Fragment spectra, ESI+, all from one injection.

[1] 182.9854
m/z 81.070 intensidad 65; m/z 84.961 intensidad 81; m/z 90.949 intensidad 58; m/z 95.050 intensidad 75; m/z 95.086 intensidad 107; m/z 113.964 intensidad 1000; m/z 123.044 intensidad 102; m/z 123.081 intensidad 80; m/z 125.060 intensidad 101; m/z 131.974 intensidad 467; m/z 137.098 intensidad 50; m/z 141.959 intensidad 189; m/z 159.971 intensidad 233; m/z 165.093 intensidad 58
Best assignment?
Likely inorganic or metal-containing ion. Confidence 0.80. RT = 4.6 min

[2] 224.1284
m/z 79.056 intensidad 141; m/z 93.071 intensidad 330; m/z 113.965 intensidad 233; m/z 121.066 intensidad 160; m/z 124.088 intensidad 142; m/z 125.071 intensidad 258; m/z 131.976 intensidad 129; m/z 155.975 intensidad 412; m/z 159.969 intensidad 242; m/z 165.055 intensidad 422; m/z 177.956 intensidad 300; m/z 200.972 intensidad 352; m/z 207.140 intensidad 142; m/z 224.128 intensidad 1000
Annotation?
Ion formula probably C12H18NO3+. The call may need more than this one scan. Much of the strong signal is not assigned to this ion. RT = 4.1 min

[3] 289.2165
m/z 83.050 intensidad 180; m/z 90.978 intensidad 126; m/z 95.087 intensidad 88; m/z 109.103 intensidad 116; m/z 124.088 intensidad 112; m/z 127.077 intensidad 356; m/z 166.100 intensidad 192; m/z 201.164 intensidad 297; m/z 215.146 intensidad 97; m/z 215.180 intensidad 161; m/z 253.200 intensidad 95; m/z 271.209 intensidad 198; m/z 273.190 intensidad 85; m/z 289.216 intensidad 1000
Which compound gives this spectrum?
Composition C19H29O2+; not identified further. RT = 5.1 min

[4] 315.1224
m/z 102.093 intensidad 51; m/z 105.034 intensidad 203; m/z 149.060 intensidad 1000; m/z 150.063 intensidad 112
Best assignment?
[M+H]+ of C18H18O5; probably Diethylene glycol dibenzoate, O=C(OCCOCCOC(=O)c1ccccc1)c1ccccc1 or a near isomer. Confidence 0.89. RT = 2.2 min.
Peak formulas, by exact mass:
- 149.060 C9H9O2+
- 105.034 C7H5O+
Possible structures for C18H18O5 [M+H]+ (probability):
- Diethylene glycol dibenzoate, O=C(OCCOCCOC(=O)c1ccccc1)c1ccccc1 0.42
- other 0.58

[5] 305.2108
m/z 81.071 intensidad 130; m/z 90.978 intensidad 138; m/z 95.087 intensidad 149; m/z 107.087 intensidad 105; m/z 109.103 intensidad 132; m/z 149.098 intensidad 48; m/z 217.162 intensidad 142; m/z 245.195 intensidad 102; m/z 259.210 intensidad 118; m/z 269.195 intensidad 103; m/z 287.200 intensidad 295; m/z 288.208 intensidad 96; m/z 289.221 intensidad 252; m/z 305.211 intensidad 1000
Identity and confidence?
Composition C19H29O3+; not identified further. RT = 5.1 min

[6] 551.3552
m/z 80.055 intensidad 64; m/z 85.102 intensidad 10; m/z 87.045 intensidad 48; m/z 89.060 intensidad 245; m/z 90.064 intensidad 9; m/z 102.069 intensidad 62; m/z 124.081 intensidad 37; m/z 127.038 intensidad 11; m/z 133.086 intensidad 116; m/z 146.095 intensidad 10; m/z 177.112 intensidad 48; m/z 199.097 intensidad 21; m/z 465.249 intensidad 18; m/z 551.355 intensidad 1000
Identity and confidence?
[M+Na]+ of C29H52O8; a weak lead is CCCCCCCCCc1ccc(OCCOCCOCCOCCOCCOCCOCCO)cc1 or something close to it. Class: Benzene and substituted derivatives. Another ion of the same compound would help confirm this. Confidence 0.51. RT = 5.5 min.
Peak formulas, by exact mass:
- 551.355 C29H52NaO8+ precursor
- 199.097 C10H15O4+
- 127.038 C6H7O3+
- 87.045 C4H7O2+

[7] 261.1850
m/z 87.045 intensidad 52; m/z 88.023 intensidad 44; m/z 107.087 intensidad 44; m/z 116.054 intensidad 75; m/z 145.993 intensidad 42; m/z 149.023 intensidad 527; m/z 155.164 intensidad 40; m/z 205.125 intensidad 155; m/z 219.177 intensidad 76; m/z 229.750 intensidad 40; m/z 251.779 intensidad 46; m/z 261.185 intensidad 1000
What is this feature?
Ion formula probably C17H25O2+. The call may need more than this one scan. RT = 0.1 min

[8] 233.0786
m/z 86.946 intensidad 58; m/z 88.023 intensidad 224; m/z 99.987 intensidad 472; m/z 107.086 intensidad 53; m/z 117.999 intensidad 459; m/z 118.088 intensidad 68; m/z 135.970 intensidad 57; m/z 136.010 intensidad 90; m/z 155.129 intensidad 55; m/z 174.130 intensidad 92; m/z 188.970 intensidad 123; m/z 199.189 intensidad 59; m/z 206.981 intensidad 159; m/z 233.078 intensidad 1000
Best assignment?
Small ions: 107.086 C8H11+. No formula scored well. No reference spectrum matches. RT = 4.3 min

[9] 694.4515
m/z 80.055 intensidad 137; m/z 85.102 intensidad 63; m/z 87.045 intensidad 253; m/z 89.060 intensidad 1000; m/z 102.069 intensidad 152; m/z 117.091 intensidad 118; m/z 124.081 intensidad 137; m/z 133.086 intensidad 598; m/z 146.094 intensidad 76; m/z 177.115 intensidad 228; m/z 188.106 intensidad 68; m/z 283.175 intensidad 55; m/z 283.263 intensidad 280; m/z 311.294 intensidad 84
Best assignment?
Small ions: 117.091 C6H13O2+, 89.060 C4H9O2+, 87.045 C4H7O2+, 85.102 C6H13+. No formula scored well. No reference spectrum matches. RT = 5.5 min

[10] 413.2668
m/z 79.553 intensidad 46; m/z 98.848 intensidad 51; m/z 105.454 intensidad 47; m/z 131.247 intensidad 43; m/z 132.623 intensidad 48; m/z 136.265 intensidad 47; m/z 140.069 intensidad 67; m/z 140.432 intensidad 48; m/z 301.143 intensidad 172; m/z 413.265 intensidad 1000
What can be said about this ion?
Composition C24H38NaO4+; not identified further. A better scan would help confirm this. RT = 2.3 min

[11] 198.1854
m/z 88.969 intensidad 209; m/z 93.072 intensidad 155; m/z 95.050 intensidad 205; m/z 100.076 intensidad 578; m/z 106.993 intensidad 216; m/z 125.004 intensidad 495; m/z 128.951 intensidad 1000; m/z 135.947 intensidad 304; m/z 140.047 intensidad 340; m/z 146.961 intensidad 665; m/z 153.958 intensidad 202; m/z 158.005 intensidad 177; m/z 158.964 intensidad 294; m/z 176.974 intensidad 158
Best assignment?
Composition C12H24NO+; not identified further. A better scan would help confirm this. Much of the strong signal is not assigned to this ion. RT = 3.7 min

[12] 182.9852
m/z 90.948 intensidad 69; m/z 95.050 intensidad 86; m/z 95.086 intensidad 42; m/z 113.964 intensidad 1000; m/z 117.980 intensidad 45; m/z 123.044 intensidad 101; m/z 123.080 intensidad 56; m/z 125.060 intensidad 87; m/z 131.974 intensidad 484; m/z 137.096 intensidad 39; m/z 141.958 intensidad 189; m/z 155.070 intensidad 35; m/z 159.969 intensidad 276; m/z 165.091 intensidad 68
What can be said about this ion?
No formula scored well. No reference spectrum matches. RT = 1.4 min

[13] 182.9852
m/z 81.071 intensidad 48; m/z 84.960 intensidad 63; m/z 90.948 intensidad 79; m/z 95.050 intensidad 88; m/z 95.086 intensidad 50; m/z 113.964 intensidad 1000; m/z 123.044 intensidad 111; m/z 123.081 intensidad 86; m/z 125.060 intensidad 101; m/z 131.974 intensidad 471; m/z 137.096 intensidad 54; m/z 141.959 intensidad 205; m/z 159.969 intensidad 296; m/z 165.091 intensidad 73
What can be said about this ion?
No formula scored well. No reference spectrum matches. RT = 2.7 min

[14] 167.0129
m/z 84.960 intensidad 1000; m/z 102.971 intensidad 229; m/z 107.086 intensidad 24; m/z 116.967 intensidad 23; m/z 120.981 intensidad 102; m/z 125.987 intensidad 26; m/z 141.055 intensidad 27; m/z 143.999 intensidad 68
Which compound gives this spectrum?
Likely inorganic or metal-containing ion. Confidence 0.80. RT = 2.9 min

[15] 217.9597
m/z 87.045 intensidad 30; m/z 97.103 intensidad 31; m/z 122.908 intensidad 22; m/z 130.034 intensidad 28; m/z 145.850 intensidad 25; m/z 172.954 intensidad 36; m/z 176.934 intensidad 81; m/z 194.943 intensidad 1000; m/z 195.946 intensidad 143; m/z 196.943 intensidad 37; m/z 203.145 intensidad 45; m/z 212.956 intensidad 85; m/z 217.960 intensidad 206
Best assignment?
Likely inorganic or metal-containing ion. Confidence 0.80. RT = 0.6 min

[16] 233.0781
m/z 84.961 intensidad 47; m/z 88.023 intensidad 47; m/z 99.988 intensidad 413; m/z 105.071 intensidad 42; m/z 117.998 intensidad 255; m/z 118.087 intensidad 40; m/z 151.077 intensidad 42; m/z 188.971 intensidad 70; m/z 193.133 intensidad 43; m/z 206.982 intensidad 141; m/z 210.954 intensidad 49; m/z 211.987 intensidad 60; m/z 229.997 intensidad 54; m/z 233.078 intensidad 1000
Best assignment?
Composition C11H14NaO4+; not identified further. Another ion of the same compound would help confirm this. RT = 2.9 min

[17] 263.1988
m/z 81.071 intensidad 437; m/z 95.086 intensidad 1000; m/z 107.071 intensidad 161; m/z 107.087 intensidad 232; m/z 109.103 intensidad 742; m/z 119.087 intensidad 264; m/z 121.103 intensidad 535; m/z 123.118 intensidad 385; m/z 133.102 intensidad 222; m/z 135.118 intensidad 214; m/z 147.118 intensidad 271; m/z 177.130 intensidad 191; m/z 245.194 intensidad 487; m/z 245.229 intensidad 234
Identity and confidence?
Small ions: 123.118 C9H15+, 95.086 C7H11+. No formula scored well. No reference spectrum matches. RT = 5.3 min

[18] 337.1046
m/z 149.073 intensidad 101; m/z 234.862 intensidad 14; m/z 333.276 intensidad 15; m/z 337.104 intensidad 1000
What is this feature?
Composition C18H18NaO5+; not identified further. Another ion of the same compound would help confirm this. RT = 2.6 min

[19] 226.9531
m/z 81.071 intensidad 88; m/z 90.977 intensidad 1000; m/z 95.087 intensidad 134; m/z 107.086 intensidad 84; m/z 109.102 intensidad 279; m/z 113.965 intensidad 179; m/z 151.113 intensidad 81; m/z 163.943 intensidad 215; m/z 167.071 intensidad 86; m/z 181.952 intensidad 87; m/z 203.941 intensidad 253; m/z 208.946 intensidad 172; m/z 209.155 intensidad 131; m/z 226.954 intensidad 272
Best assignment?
Likely inorganic or metal-containing ion. A better scan would help confirm this. Confidence 0.78. RT = 0.6 min

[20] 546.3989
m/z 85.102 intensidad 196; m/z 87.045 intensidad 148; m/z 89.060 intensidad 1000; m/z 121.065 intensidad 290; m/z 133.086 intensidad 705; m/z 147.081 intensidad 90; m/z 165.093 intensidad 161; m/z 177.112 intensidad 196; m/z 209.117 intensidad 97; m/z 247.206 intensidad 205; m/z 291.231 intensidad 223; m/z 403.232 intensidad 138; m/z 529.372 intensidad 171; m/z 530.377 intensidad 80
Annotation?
[M+NH4]+ of C29H52O8; a weak lead is CCCCCCCCCc1ccc(OCCOCCOCCOCCOCCOCCOCCO)cc1 or something close to it. Class: Benzene and substituted derivatives. Confidence 0.52. RT = 5.5 min.
Peak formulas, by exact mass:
- 529.372 C29H53O8+
- 403.232 C20H35O8+
- 291.231 C19H31O2+
- 247.206 C17H27O+
- 209.117 C12H17O3+
- 147.081 C10H11O+
- 121.065 C8H9O+
- 87.045 C4H7O2+
- 85.102 C6H13+
Possible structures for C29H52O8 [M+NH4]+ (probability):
- CCCCCCCCCc1ccc(OCCOCCOCCOCCOCCOCCOCCO)cc1 0.22
- CCCCCCC(C)(C)c1ccc(OCCOCCOCCOCCOCCOCCOCCO)cc1 0.18
- other 0.60

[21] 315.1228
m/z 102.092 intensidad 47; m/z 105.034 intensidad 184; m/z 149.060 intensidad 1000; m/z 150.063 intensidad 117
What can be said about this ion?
[M+H]+ of C18H18O5; probably Diethylene glycol dibenzoate, O=C(OCCOCCOC(=O)c1ccccc1)c1ccccc1 or a near isomer. Confidence 0.89. RT = 3.1 min.
Peak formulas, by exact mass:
- 149.060 C9H9O2+
- 105.034 C7H5O+
Possible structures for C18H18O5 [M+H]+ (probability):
- Diethylene glycol dibenzoate, O=C(OCCOCCOC(=O)c1ccccc1)c1ccccc1 0.42
- other 0.58

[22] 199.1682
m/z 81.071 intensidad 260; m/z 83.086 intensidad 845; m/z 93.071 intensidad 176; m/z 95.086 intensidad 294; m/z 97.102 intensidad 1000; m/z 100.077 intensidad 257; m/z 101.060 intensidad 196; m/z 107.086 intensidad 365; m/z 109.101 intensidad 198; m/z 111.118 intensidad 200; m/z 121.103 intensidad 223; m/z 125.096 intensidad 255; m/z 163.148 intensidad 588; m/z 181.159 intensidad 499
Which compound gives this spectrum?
Likely formula C12H22O2 ([M+H]+, ion C12H23O2+). Confidence 0.81. RT = 5.2 min.
Peak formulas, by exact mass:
- 181.159 C12H21O+
- 163.148 C12H19+
- 125.096 C8H13O+
- 109.101 C8H13+
- 107.086 C8H11+
- 101.060 C5H9O2+
- 97.102 C7H13+
- 95.086 C7H11+
- 83.086 C6H11+

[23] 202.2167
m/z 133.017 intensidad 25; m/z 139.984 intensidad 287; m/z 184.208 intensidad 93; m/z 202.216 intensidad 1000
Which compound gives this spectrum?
Ion formula probably C12H28NO+. RT = 3.7 min

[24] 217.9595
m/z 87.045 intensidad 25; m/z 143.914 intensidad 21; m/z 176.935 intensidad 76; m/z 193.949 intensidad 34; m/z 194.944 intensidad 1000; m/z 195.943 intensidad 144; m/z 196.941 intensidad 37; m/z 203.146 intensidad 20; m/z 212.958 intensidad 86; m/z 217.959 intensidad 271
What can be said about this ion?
Likely inorganic or metal-containing ion. Confidence 0.80. RT = 1.0 min

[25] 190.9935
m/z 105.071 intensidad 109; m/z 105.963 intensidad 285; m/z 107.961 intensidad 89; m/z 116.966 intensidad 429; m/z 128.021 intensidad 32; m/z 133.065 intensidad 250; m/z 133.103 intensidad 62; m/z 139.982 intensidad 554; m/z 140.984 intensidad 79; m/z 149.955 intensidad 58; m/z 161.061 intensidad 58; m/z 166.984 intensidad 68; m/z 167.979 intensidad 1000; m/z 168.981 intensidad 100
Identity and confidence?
Likely inorganic or metal-containing ion. Confidence 0.80. RT = 2.3 min

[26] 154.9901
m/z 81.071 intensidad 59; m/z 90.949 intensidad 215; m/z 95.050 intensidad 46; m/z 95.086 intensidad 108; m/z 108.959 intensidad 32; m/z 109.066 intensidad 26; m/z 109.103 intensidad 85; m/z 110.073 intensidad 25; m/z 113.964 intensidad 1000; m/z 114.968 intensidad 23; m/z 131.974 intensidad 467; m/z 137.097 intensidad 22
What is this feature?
Probably not a sample metabolite as such: iron adduct ion, FeC4H7N2O+. Confidence 0.92. RT = 4.4 min

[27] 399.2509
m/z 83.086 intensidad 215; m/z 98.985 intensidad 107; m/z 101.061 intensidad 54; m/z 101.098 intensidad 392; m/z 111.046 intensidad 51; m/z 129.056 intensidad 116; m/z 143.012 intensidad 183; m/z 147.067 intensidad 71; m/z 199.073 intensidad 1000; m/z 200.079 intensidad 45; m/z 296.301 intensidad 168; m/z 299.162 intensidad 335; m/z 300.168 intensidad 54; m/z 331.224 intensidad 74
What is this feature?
Likely Tri(butoxyethyl)phosphate, CCCCOCCOP(=O)(OCCOCCCC)OCCOCCCC (C18H39O7P, [M+H]+). Class: Organic phosphoric acids and derivatives. A better scan would help confirm this. Confidence 0.88. RT = 5.3 min.
Peak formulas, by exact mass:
- 299.162 C12H28O6P+ (*OP(=O)(OCCOCCCC)OCCOCCCC)
- 199.073 C6H16O5P+
- 98.985 H4O4P+
- 83.086 C6H11+
Possible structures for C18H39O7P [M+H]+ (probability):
- Tri(butoxyethyl)phosphate, CCCCOCCOP(=O)(OCCOCCCC)OCCOCCCC 0.88
- other 0.12

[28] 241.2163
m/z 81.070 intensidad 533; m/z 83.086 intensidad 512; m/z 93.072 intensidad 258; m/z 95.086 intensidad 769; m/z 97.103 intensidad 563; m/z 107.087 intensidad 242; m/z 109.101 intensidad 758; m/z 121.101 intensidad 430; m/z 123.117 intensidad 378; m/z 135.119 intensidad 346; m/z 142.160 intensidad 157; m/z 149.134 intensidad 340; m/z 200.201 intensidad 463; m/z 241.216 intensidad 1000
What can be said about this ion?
Composition C15H29O2+; not identified further. A better scan would help confirm this. Confidence 0.96. RT = 5.2 min.
Peak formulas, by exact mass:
- 241.216 C15H29O2+ precursor
- 123.117 C9H15+
- 121.101 C9H13+
- 109.101 C8H13+
- 95.086 C7H11+
- 83.086 C6H11+
- 81.070 C6H9+

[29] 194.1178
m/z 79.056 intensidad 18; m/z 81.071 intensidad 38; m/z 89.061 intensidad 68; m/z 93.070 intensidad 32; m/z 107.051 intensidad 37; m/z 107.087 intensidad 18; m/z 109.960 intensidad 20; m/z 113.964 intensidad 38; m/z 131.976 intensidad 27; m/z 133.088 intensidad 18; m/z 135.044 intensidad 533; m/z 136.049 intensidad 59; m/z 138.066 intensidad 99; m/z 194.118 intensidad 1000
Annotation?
Ion formula probably C11H16NO2+. The call may need more than this one scan. Confidence 0.84. RT = 4.2 min.
Peak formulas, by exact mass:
- 194.118 C11H16NO2+ precursor
- 135.044 C8H7O2+
- 93.070 C7H9+
- 81.071 C6H9+

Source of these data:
Organism listed for the study: Homo sapiens
Acquired on: Q Exactive
Preparation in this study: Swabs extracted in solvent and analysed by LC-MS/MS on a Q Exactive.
Material: car surface swab
Study: MS Group 3 through 3
